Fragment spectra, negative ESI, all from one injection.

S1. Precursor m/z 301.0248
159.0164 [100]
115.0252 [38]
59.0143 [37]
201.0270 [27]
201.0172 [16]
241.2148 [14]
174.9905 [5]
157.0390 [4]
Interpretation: Fragments with one fitting formula: 59.0143 C2H3O2-. Candidate ion formulas, none certain: C9H9N4O6S- (91% of fragment height). tR 274 s. Collision energy 30.

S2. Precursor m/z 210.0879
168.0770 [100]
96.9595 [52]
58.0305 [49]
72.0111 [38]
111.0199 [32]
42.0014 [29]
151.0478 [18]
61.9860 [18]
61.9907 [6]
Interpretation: Tentative composition C9H12N3O3-. This scan alone may not settle the call. tR 288 s. Collision energy 30.
Peak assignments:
58.0305: C2H4NO-
111.0199: C4H3N2O2- (C5H9NO lost)
168.0770: C7H10N3O2- (C2H2O lost)

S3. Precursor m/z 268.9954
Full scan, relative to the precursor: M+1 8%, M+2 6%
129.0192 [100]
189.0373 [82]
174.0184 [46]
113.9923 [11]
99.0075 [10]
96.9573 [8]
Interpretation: Ion C7H9O9S-, likely [M-H]- of C7H10O9S; structure open. tR 283 s. Collision energy 30.
Possible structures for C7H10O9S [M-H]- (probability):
COC1=C(OS(=O)(=O)O)C(=O)OC1C(O)CO (in silico) 13%
COC1=C(OS(=O)(=O)O)C(C(O)CO)OC1=O (in silico) 8%
none of these 79%
Peak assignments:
99.0075: C4H3O3-
129.0192: C5H5O4-

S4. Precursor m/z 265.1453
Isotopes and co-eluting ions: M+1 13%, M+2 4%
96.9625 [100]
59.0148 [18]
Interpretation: The ion is C12H25O4S-. This scan alone may not settle the call. tR 274 s. Collision energy 30.

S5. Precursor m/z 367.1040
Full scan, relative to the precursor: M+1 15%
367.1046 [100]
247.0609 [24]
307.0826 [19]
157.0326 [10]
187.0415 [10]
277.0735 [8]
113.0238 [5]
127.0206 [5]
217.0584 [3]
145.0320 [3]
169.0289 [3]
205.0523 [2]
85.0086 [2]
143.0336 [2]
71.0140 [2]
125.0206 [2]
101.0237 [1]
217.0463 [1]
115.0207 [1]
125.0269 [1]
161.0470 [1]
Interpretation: Mass differences fit C2H4O2 to 307.0826, C6H10O5 to 205.0523, C6H12O6 to 187.0415. Fragments with one fitting formula: 71.0140 C3H3O2-. tR 282 s. Collision energy 30.

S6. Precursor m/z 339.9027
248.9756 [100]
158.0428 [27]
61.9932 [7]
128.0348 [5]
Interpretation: Likely inorganic or metal-containing ion. This scan alone may not settle the call. The spectrum may be mixed. tR 286 s. Collision energy 30.

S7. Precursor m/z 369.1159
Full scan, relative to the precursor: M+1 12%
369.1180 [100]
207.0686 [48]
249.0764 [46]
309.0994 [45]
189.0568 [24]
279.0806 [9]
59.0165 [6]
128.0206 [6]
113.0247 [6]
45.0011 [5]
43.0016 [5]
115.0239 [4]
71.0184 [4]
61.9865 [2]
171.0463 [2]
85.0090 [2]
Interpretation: Ion C17H21O9-, likely [M-H]- of C17H22O9; structure open. tR 284 s. Collision energy 30.
Peak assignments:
113.0247: C5H5O3-
171.0463: C11H7O2-
189.0568: C11H9O3-
249.0764: C13H13O5-
309.0994: C15H17O7- (C2H4O2 lost)
369.1180: C17H21O9- (precursor)

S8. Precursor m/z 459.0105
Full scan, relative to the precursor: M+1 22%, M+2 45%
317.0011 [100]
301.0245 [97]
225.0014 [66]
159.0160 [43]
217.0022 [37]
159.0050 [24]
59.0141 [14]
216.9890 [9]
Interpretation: Fragments with one fitting formula: 59.0141 C2H3O2-. Candidate ion formulas, none certain: C18H16ClO10S- (100% of fragment height). tR 272 s. Collision energy 30.

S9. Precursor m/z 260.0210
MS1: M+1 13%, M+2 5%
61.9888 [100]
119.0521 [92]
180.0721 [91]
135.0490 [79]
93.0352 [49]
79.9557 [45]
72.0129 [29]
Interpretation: Tentative composition C9H10NO6S-. Much of the strong signal is not assigned to this ion. tR 283 s. Collision energy 30.

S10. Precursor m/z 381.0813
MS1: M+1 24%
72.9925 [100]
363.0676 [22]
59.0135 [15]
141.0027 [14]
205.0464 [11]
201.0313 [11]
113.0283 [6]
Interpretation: Tentative composition C17H17O10-. tR 285 s. Collision energy 30.
Peak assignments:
59.0135: C2H3O2-
72.9925: C2HO3-
141.0027: C2H5O7-
363.0676: C17H15O9- (H2O lost)

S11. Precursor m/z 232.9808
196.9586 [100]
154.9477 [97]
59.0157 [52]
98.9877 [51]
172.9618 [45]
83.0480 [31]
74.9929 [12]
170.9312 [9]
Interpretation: Likely inorganic or metal-containing ion. The spectrum may be mixed. tR 273 s. Collision energy 30.

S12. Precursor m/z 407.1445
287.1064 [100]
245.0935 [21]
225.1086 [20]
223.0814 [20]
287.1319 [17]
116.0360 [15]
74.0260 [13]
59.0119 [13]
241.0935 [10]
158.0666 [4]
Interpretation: Mass differences fit C6H10O5 to 245.0935. Fragments with one fitting formula: 74.0260 C2H4NO2-, 59.0119 C2H3O2-. tR 286 s. Collision energy 30.

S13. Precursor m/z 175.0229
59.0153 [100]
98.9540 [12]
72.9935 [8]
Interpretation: Ion C6H7O6-, likely [M-H]- of C6H8O6; structure open. This scan alone may not settle the call. The spectrum may be mixed. tR 280 s. Collision energy 30.
Peak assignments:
59.0153: C2H3O2-
72.9935: C2HO3-

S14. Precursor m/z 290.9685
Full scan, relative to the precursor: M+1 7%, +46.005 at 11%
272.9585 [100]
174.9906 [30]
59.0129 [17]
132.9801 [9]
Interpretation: Likely inorganic or metal-containing ion. tR 276 s. Collision energy 30.

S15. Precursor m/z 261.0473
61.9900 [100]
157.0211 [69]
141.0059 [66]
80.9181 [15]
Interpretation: Likely inorganic or metal-containing ion. This scan alone may not settle the call. The spectrum may be mixed. tR 282 s. Collision energy 30.

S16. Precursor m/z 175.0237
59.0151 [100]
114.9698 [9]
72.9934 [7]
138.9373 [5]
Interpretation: Ion C6H7O6-, likely [M-H]- of C6H8O6; structure open. This scan alone may not settle the call. The spectrum may be mixed. tR 282 s. Collision energy 30.
Peak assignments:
59.0151: C2H3O2-
72.9934: C2HO3-

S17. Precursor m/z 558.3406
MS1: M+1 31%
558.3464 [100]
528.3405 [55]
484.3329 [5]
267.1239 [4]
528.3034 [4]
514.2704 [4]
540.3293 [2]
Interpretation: Candidate ion formulas, none certain: C39H44NO2- (100% of fragment height). tR 282 s. Collision energy 30.

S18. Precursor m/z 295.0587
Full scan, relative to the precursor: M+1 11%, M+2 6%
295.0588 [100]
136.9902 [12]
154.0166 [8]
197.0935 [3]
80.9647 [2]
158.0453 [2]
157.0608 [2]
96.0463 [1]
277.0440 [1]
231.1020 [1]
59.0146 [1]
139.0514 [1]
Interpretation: Tentative composition C9H15N2O7S-. tR 287 s. Collision energy 30.
Peak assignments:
59.0146: C2H3O2-
80.9647: HO3S-
96.0463: C5H6NO-
136.9902: C3H5O4S-
139.0514: C6H7N2O2-
154.0166: C3H8NO4S-
157.0608: C6H9N2O3-
158.0453: C6H8NO4-
197.0935: C9H13N2O3- (H2O4S lost)
295.0588: C9H15N2O7S- (precursor)

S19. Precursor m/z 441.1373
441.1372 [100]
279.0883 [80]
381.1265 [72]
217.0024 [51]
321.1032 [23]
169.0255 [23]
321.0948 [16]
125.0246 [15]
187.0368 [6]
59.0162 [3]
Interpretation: The ion is C20H25O11-. This scan alone may not settle the call. tR 288 s. Collision energy 30.

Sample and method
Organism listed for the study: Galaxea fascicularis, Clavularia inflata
Acquired on: ABI Sciex 6600 TripleTOF
Preparation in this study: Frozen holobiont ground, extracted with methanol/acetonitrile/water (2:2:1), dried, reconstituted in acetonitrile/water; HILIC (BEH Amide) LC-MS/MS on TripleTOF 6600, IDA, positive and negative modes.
Study design: Two symbiotic corals, the stony coral Galaxea fascicularis and the soft coral Clavularia inflata, were exposed to acute heat stress (33 °C for 72 h) or kept at 27 °C. Whole holobiont metabolomes were compared to identify lineage-specific thermal responses.
This injection: treatment: control (27 °C); material: whole coral holobiont; time: 72 h; method: HILIC, negative mode
Data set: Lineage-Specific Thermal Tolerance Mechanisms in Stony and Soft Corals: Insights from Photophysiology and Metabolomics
